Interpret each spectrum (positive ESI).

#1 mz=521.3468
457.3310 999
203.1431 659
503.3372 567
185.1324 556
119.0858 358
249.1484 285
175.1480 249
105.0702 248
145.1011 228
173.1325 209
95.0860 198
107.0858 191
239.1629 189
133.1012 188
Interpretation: [M+H]+ of C30H48O7; a weak lead is Platicodigenin, CC1(C)CCC2(C(=O)O)C(O)CC3(C)C(=CCC4C5(C)CC(O)C(O)C(CO)(CO)C5CCC43C)C2C1 or something close to it. (p = 0.50). Energy setting: 27.5.
Annotated peaks: 95.0860 = C7H11+; 105.0702 = C8H9+; 107.0858 = C8H11+; 119.0858 = C9H11+; 133.1012 = C10H13+; 145.1011 = C11H13+; 173.1325 = C13H17+; 175.1480 = C13H19+; 185.1324 = C14H17+; 203.1431 = C14H19O+; 249.1484 = C15H21O3+; 457.3310 = C29H45O4+ loss of CH2O2 + H2O; 503.3372 = C30H47O6+ loss of H2O

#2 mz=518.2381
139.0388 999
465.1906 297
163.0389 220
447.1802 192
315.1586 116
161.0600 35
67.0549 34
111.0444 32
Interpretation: Ion formula probably C27H36NO9+. (p = 0.55). Energy setting: 27.5.
Annotated peaks: 139.0388 = C7H7O3+; 163.0389 = C9H7O3+; 315.1586 = C19H23O4+; 447.1802 = C27H27O6+ loss of H9NO3; 465.1906 = C27H29O7+ loss of 2 H2O + NH3

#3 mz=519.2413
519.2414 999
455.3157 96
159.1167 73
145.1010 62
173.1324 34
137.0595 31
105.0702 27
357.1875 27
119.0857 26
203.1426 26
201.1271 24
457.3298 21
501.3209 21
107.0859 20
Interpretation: Small ions: 173.1324 C13H17+, 159.1167 C12H15+, 145.1010 C11H13+, 119.0857 C9H11+, 107.0859 C8H11+, 105.0702 C8H9+. Energy setting: 27.5.
